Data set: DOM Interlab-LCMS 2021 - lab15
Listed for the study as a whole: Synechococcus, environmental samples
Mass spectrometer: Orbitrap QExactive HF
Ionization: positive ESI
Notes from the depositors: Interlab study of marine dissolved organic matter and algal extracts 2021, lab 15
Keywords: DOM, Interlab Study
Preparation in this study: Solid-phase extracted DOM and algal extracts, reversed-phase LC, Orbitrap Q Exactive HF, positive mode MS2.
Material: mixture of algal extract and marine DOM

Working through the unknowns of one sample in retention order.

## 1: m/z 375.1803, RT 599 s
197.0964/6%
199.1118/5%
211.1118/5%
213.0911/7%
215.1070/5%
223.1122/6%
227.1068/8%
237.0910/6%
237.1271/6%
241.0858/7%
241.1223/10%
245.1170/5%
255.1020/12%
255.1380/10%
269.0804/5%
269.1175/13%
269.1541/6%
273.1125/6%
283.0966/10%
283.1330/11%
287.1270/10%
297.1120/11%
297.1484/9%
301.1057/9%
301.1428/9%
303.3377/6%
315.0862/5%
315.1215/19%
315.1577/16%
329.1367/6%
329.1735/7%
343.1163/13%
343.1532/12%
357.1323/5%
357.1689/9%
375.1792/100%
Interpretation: C21H27O6+; most likely C21H26O6 as [M+H]+. No structure assigned.
Assigned peaks: 375.1792 C21H27O6+ (precursor); 357.1689 C21H25O5+ (loss of H2O); 297.1484 C19H21O3+ (loss of C2H6O3); 297.1120 C18H17O4+ (loss of C3H10O2); 283.1330 C18H19O3+ (loss of C3H8O3); 273.1125 C16H17O4+; 269.1541 C18H21O2+; 269.1175 C17H17O3+; 255.1380 C17H19O2+; 255.1020 C16H15O3+; 245.1170 C15H17O3+; 241.1223 C16H17O2+; 241.0858 C15H13O3+; 237.1271 C17H17O+; 227.1068 C15H15O2+; 223.1122 C16H15O+; 215.1070 C14H15O2+; 213.0911 C14H13O2+; 211.1118 C15H15O+; 199.1118 C14H15O+; 197.0964 C14H13O+

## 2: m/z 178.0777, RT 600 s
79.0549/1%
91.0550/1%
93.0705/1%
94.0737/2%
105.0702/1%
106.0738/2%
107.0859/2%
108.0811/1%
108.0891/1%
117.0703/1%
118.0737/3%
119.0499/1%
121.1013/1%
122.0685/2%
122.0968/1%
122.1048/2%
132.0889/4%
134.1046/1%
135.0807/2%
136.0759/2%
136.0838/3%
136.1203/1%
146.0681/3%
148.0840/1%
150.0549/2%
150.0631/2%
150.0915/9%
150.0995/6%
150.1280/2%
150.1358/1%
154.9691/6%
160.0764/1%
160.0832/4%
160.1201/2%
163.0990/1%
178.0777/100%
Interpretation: By mass alone: 117.0703 C9H9+.

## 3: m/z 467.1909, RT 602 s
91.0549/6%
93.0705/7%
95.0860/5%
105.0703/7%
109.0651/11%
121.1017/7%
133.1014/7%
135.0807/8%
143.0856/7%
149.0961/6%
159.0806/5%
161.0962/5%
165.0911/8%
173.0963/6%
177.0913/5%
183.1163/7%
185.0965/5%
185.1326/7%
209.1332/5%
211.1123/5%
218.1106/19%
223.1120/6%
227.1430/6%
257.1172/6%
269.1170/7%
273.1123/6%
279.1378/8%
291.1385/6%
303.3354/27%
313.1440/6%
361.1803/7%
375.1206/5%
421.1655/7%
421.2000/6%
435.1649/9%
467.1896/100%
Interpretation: Precursor loses CH4O to 435.1649, C12H20O10 to 143.0856. By mass alone: 149.0961 C10H13O+, 143.0856 C11H11+, 135.0807 C9H11O+, 133.1014 C10H13+, 121.1017 C9H13+, 109.0651 C7H9O+, 105.0703 C8H9+, 95.0860 C7H11+, 93.0705 C7H9+, 91.0549 C7H7+.

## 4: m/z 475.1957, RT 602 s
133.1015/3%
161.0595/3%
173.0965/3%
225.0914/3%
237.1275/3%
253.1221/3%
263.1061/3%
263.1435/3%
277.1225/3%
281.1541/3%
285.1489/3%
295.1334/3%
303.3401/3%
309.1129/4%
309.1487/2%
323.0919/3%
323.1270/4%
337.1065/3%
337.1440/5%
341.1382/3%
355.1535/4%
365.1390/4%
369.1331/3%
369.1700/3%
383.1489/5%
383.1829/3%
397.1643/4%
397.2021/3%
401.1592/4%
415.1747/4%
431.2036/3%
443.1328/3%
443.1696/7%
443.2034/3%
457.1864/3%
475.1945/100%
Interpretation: Best ion formula, uncertain: C25H31O9+. A better scan would help confirm this.
Assigned peaks: 475.1945 C25H31O9+ (precursor); 457.1864 C25H29O8+ (loss of H2O); 443.1696 C24H27O8+ (loss of CH4O); 415.1747 C23H27O7+ (loss of C2H4O2); 401.1592 C22H25O7+ (loss of C3H6O2); 397.2021 C24H29O5+ (loss of CH2O4); 397.1643 C23H25O6+ (loss of C2H6O3); 383.1489 C22H23O6+ (loss of C3H8O3); 369.1700 C22H25O5+; 369.1331 C21H21O6+; 365.1390 C22H21O5+; 355.1535 C21H23O5+; 341.1382 C20H21O5+; 337.1440 C21H21O4+; 309.1487 C20H21O3+; 309.1129 C19H17O4+; 295.1334 C19H19O3+; 285.1489 C18H21O3+; 281.1541 C19H21O2+; 277.1225 C19H17O2+; 263.1435 C19H19O+; 263.1061 C18H15O2+; 253.1221 C17H17O2+; 237.1275 C17H17O+; 225.0914 C15H13O2+; 173.0965 C12H13O+; 161.0595 C10H9O2+; 133.1015 C10H13+

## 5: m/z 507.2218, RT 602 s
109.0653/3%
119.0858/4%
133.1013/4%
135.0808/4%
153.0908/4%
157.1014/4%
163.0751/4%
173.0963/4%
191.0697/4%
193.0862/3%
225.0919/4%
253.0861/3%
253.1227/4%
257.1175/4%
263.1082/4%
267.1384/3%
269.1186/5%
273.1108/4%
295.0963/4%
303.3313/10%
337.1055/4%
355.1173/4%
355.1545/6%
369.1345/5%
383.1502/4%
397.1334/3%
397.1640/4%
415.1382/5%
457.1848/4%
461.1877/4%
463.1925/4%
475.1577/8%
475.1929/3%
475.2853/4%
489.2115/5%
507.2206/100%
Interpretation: Best ion formula, uncertain: C26H35O10+.
Assigned peaks: 507.2206 C26H35O10+ (precursor); 489.2115 C26H33O9+ (loss of H2O); 457.1848 C25H29O8+ (loss of CH6O2); 397.1640 C23H25O6+; 355.1545 C21H23O5+; 269.1186 C17H17O3+; 267.1384 C18H19O2+; 263.1082 C18H15O2+; 257.1175 C16H17O3+; 253.1227 C17H17O2+; 253.0861 C16H13O3+; 225.0919 C15H13O2+; 193.0862 C11H13O3+; 191.0697 C11H11O3+; 173.0963 C12H13O+; 163.0751 C10H11O2+; 157.1014 C12H13+; 153.0908 C9H13O2+; 135.0808 C9H11O+; 133.1013 C10H13+; 119.0858 C9H11+; 109.0653 C7H9O+

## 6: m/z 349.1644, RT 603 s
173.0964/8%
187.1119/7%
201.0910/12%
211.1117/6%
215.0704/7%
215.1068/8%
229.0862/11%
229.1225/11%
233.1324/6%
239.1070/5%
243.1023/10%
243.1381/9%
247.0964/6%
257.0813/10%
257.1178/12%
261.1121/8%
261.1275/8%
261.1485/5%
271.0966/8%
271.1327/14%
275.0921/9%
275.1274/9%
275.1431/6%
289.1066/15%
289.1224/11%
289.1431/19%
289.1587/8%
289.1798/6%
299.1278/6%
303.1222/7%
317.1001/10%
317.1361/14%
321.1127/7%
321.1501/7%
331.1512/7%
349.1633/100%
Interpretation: C19H25O6+; most likely C19H24O6 as [M+H]+. No structure assigned.
Assigned peaks: 349.1633 C19H25O6+ (precursor); 303.1222 C17H19O5+ (loss of C2H6O); 299.1278 C18H19O4+ (loss of CH6O2); 289.1431 C17H21O4+ (loss of C2H4O2); 289.1066 C16H17O5+ (loss of C3H8O); 275.1274 C16H19O4+ (loss of C3H6O2); 275.0921 C15H15O5+ (loss of C4H10O); 271.1327 C17H19O3+ (loss of C2H6O3); 271.0966 C16H15O4+ (loss of C3H10O2); 261.1485 C16H21O3+ (loss of C3H4O3); 261.1121 C15H17O4+ (loss of C4H8O2); 257.1178 C16H17O3+ (loss of C3H8O3); 247.0964 C14H15O4+; 243.1381 C16H19O2+; 243.1023 C15H15O3+; 239.1070 C16H15O2+; 233.1324 C18H17+; 229.1225 C15H17O2+; 229.0862 C14H13O3+; 215.1068 C14H15O2+; 215.0704 C13H11O3+; 211.1117 C15H15O+; 201.0910 C13H13O2+; 187.1119 C13H15O+; 173.0964 C12H13O+

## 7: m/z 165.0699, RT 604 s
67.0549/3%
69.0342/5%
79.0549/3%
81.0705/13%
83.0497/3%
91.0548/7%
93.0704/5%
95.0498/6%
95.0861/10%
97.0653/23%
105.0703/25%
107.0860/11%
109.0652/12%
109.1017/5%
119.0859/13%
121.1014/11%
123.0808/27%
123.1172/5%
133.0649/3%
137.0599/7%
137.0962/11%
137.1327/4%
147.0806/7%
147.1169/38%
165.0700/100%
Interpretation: By mass alone: 91.0548 C7H7+.

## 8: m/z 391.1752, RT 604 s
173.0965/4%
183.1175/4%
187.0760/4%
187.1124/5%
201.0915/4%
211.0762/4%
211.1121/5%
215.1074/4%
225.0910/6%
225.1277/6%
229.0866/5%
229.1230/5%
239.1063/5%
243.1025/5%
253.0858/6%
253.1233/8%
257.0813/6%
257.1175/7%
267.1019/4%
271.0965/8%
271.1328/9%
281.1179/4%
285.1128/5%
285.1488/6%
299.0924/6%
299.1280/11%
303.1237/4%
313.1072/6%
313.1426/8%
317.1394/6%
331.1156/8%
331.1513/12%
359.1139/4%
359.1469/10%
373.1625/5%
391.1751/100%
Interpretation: C21H27O7+; most likely C21H26O7 as [M+H]+. No structure assigned.
Assigned peaks: 391.1751 C21H27O7+ (precursor); 317.1394 C18H21O5+ (loss of C3H6O2); 313.1072 C18H17O5+ (loss of C3H10O2); 303.1237 C17H19O5+ (loss of C4H8O2); 299.1280 C18H19O4+ (loss of C3H8O3); 285.1488 C18H21O3+; 285.1128 C17H17O4+; 281.1179 C18H17O3+; 271.1328 C17H19O3+; 271.0965 C16H15O4+; 257.1175 C16H17O3+; 257.0813 C15H13O4+; 253.1233 C17H17O2+; 243.1025 C15H15O3+; 239.1063 C16H15O2+; 229.1230 C15H17O2+; 229.0866 C14H13O3+; 225.1277 C16H17O+; 225.0910 C15H13O2+; 215.1074 C14H15O2+; 211.1121 C15H15O+; 211.0762 C14H11O2+; 201.0915 C13H13O2+; 187.1124 C13H15O+; 187.0760 C12H11O2+; 183.1175 C14H15+; 173.0965 C12H13O+

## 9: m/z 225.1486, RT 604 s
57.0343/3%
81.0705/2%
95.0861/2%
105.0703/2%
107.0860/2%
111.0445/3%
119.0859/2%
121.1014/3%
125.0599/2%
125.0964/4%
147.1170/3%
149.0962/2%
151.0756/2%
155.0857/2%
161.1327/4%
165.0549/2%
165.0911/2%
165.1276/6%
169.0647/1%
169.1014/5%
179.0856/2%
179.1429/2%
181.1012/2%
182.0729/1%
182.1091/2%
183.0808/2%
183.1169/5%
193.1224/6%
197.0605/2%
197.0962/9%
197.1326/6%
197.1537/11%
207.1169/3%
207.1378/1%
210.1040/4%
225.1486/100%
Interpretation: C13H21O3+; most likely C13H20O3 as [M+H]+. No structure assigned.
Assigned peaks: 225.1486 C13H21O3+ (precursor); 207.1378 C13H19O2+ (loss of H2O); 197.1537 C12H21O2+ (loss of CO); 193.1224 C12H17O2+ (loss of CH4O); 179.1429 C12H19O+ (loss of CH2O2); 165.1276 C11H17O+ (loss of C2H4O2); 165.0911 C10H13O2+ (loss of C3H8O); 161.1327 C12H17+ (loss of CH2O2 + H2O); 155.0857 C12H11+ (loss of CH10O3); 151.0756 C9H11O2+ (loss of C4H10O); 149.0962 C10H13O+ (loss of C3H8O2); 147.1170 C11H15+ (loss of C2H6O3); 125.0964 C8H13O+; 125.0599 C7H9O2+; 121.1014 C9H13+; 119.0859 C9H11+; 111.0445 C6H7O2+; 107.0860 C8H11+; 105.0703 C8H9+; 95.0861 C7H11+; 81.0705 C6H9+; 57.0343 C3H5O+

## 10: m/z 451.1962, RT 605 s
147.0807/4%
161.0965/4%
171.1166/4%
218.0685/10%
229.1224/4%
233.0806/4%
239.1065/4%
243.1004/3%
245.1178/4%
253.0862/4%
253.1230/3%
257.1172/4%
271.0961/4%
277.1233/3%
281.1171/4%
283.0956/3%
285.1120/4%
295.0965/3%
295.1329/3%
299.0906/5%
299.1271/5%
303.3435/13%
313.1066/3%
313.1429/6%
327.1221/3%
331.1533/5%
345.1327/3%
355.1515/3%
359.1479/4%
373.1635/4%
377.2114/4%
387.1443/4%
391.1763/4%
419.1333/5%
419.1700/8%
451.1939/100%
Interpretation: Precursor loses CH4O to 419.1700, C2H4O2 to 391.1763. By mass alone: 171.1166 C13H15+.

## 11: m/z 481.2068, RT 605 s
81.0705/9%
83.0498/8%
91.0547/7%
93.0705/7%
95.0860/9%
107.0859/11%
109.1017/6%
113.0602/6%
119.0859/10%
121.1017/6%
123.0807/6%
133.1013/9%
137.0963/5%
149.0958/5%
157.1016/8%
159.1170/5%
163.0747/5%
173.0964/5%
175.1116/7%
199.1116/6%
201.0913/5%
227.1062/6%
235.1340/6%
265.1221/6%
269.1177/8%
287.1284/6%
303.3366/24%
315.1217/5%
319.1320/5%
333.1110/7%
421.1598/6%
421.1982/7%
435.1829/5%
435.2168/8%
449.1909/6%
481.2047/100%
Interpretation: Precursor loses C12H20O10 to 157.1016. By mass alone: 159.1170 C12H15+, 157.1016 C12H13+, 137.0963 C9H13O+, 133.1013 C10H13+, 123.0807 C8H11O+, 121.1017 C9H13+, 119.0859 C9H11+, 113.0602 C6H9O2+, 109.1017 C8H13+, 107.0859 C8H11+, 95.0860 C7H11+, 93.0705 C7H9+, 91.0547 C7H7+, 83.0498 C5H7O+, 81.0705 C6H9+.

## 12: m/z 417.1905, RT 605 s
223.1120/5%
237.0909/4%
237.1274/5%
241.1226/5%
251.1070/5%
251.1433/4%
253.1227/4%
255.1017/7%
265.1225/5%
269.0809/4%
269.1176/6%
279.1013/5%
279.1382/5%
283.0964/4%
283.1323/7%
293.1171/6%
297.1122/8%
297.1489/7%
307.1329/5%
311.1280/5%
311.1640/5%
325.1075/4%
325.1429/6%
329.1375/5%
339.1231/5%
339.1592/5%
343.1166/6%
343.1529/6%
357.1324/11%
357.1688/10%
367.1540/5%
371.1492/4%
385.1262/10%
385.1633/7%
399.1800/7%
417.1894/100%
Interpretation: C23H29O7+; most likely C23H28O7 as [M+H]+. No structure assigned.
Assigned peaks: 417.1894 C23H29O7+ (precursor); 399.1800 C23H27O6+ (loss of H2O); 371.1492 C21H23O6+ (loss of C2H6O); 367.1540 C22H23O5+ (loss of CH6O2); 339.1592 C21H23O4+ (loss of C2H6O3); 339.1231 C20H19O5+ (loss of C3H10O2); 325.1429 C20H21O4+ (loss of C3H8O3); 311.1640 C20H23O3+; 311.1280 C19H19O4+; 307.1329 C20H19O3+; 297.1489 C19H21O3+; 297.1122 C18H17O4+; 283.1323 C18H19O3+; 283.0964 C17H15O4+; 279.1382 C19H19O2+; 269.1176 C17H17O3+; 269.0809 C16H13O4+; 265.1225 C18H17O2+; 255.1017 C16H15O3+; 253.1227 C17H17O2+; 251.1433 C18H19O+; 251.1070 C17H15O2+; 241.1226 C16H17O2+; 237.1274 C17H17O+; 237.0909 C16H13O2+; 223.1120 C16H15O+

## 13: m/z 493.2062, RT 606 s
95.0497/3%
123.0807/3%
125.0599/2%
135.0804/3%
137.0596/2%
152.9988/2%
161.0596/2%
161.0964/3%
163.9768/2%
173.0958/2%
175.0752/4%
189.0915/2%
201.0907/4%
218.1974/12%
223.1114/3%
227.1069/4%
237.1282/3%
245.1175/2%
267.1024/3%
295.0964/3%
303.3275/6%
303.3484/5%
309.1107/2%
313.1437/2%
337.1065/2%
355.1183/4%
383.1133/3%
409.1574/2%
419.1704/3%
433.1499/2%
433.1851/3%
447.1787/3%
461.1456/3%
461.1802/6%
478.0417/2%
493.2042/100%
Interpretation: Precursor loses CH4O to 461.1802, C2H4O2 to 433.1851, C6H12O6 to 313.1437. By mass alone: 135.0804 C9H11O+, 125.0599 C7H9O2+, 123.0807 C8H11O+, 95.0497 C6H7O+.

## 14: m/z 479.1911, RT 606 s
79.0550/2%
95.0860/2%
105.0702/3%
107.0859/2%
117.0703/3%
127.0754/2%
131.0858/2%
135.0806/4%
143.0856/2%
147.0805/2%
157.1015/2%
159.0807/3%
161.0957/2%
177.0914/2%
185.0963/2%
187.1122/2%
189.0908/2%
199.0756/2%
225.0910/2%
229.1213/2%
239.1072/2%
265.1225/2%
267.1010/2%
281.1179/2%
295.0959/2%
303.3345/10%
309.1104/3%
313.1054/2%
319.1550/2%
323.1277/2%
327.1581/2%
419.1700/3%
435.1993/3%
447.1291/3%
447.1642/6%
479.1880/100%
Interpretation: Precursor loses C2H4O2 to 419.1700. By mass alone: 157.1015 C12H13+, 143.0856 C11H11+, 135.0806 C9H11O+, 131.0858 C10H11+, 127.0754 C7H11O2+, 117.0703 C9H9+, 107.0859 C8H11+, 105.0702 C8H9+, 95.0860 C7H11+, 79.0550 C6H7+.

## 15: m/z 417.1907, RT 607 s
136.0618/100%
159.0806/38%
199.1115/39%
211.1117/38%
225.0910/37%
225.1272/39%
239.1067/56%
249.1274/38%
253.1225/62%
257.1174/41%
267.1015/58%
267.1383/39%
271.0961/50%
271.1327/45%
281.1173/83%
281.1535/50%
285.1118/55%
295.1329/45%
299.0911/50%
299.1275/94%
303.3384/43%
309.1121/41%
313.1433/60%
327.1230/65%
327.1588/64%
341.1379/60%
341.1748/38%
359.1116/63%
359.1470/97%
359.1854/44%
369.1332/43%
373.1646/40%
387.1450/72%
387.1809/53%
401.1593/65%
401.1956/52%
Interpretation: C23H29O7+; most likely C23H28O7 as [M+H]+. No structure assigned.
Assigned peaks: 401.1593 C22H25O7+ (loss of CH4); 387.1809 C22H27O6+ (loss of CH2O); 387.1450 C21H23O7+ (loss of C2H6); 373.1646 C21H25O6+ (loss of C2H4O); 369.1332 C21H21O6+ (loss of C2H8O); 359.1854 C21H27O5+ (loss of C2H2O2); 341.1748 C21H25O4+ (loss of C2H4O3); 341.1379 C20H21O5+ (loss of C3H8O2); 327.1588 C20H23O4+ (loss of C3H6O3); 327.1230 C19H19O5+ (loss of C4H10O2); 313.1433 C19H21O4+; 299.1275 C18H19O4+; 299.0911 C17H15O5+; 295.1329 C19H19O3+; 285.1118 C17H17O4+; 281.1535 C19H21O2+; 281.1173 C18H17O3+; 271.1327 C17H19O3+; 271.0961 C16H15O4+; 267.1383 C18H19O2+; 267.1015 C17H15O3+; 257.1174 C16H17O3+; 253.1225 C17H17O2+; 249.1274 C18H17O+; 239.1067 C16H15O2+; 225.1272 C16H17O+; 225.0910 C15H13O2+; 211.1117 C15H15O+; 199.1115 C14H15O+; 159.0806 C11H11O+

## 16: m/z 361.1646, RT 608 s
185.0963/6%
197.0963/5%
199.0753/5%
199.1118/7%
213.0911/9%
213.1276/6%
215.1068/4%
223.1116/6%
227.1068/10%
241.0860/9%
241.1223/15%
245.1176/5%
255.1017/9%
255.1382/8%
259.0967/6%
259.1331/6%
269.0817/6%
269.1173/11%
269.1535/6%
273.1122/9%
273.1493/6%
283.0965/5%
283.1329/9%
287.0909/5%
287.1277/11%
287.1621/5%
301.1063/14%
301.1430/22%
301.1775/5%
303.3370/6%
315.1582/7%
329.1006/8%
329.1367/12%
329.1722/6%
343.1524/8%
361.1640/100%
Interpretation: C20H25O6+; most likely C20H24O6 as [M+H]+. No structure assigned.
Assigned peaks: 361.1640 C20H25O6+ (precursor); 301.1430 C18H21O4+ (loss of C2H4O2); 287.1277 C17H19O4+ (loss of C3H6O2); 287.0909 C16H15O5+ (loss of C4H10O); 283.1329 C18H19O3+ (loss of C2H6O3); 283.0965 C17H15O4+ (loss of C3H10O2); 273.1493 C17H21O3+ (loss of C3H4O3); 273.1122 C16H17O4+ (loss of C4H8O2); 269.1535 C18H21O2+ (loss of C2H4O4); 269.1173 C17H17O3+ (loss of C3H8O3); 259.1331 C16H19O3+; 259.0967 C15H15O4+; 255.1382 C17H19O2+; 255.1017 C16H15O3+; 245.1176 C15H17O3+; 241.1223 C16H17O2+; 241.0860 C15H13O3+; 227.1068 C15H15O2+; 223.1116 C16H15O+; 215.1068 C14H15O2+; 213.1276 C15H17O+; 213.0911 C14H13O2+; 199.1118 C14H15O+; 199.0753 C13H11O2+; 197.0963 C14H13O+; 185.0963 C13H13O+
